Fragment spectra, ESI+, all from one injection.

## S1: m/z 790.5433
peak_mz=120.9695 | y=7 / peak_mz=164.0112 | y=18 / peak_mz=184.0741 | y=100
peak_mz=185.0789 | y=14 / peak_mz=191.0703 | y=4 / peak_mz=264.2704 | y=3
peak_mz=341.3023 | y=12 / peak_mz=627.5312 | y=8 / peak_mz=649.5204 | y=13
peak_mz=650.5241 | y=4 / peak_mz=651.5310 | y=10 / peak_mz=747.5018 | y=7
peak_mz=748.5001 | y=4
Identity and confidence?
Ion formula probably C45H77NO8P+. Likely class: Glycerophospholipids. (p = 0.71). RT 10.0 min.
Peak assignments: 747.5018 C43H72O8P+ (loss of C2H5N) | 649.5204 C43H69O4+ | 184.0741 C5H15NO4P+ | 164.0112 C4H7NO4P+ | 120.9695 C2H2O4P+

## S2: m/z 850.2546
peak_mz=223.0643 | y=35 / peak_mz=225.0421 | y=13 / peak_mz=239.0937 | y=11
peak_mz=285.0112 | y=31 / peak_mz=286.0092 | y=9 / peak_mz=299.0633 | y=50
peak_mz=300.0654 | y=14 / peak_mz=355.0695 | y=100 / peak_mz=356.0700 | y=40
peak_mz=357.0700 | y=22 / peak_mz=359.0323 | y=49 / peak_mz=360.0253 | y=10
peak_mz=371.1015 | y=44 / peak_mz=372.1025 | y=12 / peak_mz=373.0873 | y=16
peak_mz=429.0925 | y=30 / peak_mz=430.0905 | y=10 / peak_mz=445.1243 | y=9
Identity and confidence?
Likely siloxane background ion. (p = 0.95). RT 10.1 min.

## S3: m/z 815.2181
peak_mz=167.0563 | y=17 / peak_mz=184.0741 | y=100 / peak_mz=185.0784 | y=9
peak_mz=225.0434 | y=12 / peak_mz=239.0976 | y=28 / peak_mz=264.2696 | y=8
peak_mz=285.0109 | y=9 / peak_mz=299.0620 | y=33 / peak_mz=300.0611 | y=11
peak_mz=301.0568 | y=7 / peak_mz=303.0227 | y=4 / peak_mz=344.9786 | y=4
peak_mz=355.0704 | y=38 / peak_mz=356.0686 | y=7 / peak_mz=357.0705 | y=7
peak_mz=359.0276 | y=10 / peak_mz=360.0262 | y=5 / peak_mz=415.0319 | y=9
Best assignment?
Likely siloxane background ion. This scan alone may not settle the call. (p = 0.93). RT 10.1 min.

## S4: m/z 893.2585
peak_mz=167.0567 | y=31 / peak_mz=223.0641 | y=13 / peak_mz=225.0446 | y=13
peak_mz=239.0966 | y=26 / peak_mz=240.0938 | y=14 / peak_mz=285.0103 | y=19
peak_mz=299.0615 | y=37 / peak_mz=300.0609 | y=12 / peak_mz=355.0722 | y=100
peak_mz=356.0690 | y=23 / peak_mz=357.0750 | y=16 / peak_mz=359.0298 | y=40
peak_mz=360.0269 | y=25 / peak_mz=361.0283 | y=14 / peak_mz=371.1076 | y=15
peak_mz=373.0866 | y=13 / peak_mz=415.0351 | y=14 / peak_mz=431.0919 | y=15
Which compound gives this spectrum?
Likely siloxane background ion. (p = 0.95). RT 10.1 min.

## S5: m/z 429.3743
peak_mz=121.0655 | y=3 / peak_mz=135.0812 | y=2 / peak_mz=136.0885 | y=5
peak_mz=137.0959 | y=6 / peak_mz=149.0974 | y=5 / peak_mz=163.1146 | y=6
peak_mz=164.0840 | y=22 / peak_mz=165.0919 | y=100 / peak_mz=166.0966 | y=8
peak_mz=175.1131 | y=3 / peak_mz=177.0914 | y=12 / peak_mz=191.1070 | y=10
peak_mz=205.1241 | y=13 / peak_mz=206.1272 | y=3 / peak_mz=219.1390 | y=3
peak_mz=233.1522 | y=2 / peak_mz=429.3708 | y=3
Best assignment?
C29H49O2+; most likely C29H48O2 as [M+H]+. No structure assigned. Likely class: Prenol lipids. (p = 0.74). RT 10.2 min.
Peak assignments: 429.3708 precursor | 205.1241 C13H17O2+ | 191.1070 C12H15O2+ | 177.0914 C11H13O2+ | 165.0919 C10H13O2+ | 164.0840 C10H12O2+• | 149.0974 C10H13O+ | 137.0959 C9H13O+
Candidates for C29H48O2 [M+H]+, with the chance of each: C=C(C)CCCC(C)CCCC(C)CCCC1(C)CCc2c(C)c(O)c(C)c(C)c2O1: 0.30 | C=C(C)C(CCC(C)CCCC(C)C)CCC1(C)CCc2c(C)c(O)c(C)c(C)c2O1: 0.03 | other: 0.67

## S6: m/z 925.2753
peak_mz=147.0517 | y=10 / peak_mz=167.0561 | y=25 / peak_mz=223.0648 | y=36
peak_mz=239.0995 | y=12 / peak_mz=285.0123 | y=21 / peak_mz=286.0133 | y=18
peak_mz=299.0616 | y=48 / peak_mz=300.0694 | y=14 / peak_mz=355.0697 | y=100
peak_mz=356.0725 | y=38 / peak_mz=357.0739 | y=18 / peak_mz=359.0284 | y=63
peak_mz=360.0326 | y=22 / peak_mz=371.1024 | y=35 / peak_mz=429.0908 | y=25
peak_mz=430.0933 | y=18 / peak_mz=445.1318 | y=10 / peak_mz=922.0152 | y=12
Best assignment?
Likely siloxane background ion. (p = 0.95). RT 10.4 min.

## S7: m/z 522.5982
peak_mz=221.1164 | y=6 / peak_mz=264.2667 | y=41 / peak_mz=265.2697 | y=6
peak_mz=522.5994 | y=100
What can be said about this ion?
Ion formula C36H76N+; adduct and structure open. This scan alone may not settle the call. RT 10.5 min.

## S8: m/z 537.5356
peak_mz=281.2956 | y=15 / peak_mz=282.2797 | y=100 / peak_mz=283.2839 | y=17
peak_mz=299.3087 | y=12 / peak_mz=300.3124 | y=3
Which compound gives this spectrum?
Tentatively N-[2-(hexadecanoylamino)ethyl]hexadecanamide, CCCCCCCCCCCCCCCC(=O)NCCNC(=O)CCCCCCCCCCCCCCC or a related isomer (C34H68N2O2, [M+H]+). Likely class: Fatty Acyls. (p = 0.68). RT 11.3 min.
Peak assignments: 282.2797 C18H36NO+ | 281.2956 C18H37N2+
Candidates for C34H68N2O2 [M+H]+, with the chance of each: N-[2-(hexadecanoylamino)ethyl]hexadecanamide, CCCCCCCCCCCCCCCC(=O)NCCNC(=O)CCCCCCCCCCCCCCC: 0.68 | other: 0.32

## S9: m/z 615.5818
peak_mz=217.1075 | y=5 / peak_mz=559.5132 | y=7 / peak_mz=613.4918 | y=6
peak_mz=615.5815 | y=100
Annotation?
Ion formula probably C38H76N2NaO2+. This scan alone may not settle the call. RT 11.3 min.

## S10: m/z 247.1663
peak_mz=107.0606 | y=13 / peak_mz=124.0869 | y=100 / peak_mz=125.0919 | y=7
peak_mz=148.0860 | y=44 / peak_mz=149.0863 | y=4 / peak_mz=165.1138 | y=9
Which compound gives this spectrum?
Ion formula probably C12H19N6+. (p = 0.74). RT 12.1 min.
Peak assignments: 165.1138 C8H13N4+ (loss of C4H6N2) | 124.0869 C6H10N3+ | 107.0606 C6H7N2+

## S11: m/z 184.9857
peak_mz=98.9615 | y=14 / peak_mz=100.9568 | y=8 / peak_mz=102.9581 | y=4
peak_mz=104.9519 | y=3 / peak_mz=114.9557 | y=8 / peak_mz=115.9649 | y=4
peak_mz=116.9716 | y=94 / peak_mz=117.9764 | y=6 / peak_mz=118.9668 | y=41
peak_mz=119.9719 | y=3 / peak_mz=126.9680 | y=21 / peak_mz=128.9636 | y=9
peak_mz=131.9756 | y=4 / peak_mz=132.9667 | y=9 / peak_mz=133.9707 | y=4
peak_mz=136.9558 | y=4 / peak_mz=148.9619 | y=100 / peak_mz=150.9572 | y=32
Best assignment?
Likely inorganic or metal-containing ion. (p = 0.80). RT 12.2 min.

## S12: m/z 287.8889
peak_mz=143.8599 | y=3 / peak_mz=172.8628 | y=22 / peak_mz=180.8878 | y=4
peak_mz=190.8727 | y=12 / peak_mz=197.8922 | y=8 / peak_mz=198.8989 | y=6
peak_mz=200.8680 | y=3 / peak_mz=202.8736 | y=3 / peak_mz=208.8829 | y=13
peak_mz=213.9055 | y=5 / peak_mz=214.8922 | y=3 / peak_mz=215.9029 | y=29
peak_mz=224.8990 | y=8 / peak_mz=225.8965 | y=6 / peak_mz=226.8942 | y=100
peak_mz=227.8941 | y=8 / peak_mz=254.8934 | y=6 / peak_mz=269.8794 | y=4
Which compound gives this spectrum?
Likely inorganic or metal-containing ion. (p = 0.80). RT 12.4 min.

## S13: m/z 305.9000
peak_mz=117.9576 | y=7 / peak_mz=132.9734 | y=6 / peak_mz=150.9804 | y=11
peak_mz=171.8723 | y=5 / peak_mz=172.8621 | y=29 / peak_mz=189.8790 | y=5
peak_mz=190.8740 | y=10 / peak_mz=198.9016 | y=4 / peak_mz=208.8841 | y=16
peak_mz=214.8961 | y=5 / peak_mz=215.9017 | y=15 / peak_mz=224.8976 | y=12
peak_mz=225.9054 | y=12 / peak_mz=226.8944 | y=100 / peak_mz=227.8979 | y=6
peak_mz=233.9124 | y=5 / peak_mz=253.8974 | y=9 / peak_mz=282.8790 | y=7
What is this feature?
Likely inorganic or metal-containing ion. (p = 0.80). RT 12.4 min.

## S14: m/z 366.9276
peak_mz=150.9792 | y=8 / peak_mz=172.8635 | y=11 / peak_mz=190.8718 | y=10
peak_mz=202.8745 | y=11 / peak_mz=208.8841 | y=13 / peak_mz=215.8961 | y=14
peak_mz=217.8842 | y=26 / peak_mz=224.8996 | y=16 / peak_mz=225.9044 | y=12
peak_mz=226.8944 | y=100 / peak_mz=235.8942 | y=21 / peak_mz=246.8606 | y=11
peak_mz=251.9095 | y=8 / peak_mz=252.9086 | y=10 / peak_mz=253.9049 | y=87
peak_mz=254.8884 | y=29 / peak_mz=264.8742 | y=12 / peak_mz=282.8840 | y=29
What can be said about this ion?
Likely inorganic or metal-containing ion. (p = 0.80). RT 12.4 min.

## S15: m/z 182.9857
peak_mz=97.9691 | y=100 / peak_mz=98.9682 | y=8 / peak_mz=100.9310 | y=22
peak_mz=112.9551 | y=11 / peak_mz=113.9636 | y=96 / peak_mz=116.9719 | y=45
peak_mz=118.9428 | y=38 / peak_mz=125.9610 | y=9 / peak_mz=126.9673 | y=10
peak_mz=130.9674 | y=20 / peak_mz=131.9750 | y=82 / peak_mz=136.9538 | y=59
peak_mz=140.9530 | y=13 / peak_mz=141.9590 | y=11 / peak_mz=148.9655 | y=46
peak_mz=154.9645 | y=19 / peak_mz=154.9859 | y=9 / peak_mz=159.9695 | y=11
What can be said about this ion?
Likely inorganic or metal-containing ion. (p = 0.80). RT 12.4 min.

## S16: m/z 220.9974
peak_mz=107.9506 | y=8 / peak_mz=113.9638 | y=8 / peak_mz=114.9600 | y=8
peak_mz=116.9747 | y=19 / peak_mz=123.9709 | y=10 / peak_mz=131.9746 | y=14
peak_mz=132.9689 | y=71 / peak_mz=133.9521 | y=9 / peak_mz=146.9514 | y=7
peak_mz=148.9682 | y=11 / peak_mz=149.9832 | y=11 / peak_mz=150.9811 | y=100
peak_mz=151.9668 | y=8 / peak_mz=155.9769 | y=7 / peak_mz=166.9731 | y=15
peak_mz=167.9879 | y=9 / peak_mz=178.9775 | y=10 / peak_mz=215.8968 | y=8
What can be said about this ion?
Likely inorganic or metal-containing ion. (p = 0.80). RT 12.5 min.

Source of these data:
Organism or sample type: Homo sapiens
Acquired on: maXis
Run details: material: plasma
Title: S aureus infection biomarkers
Keywords: GNPS, Metabolomics, plasma, human
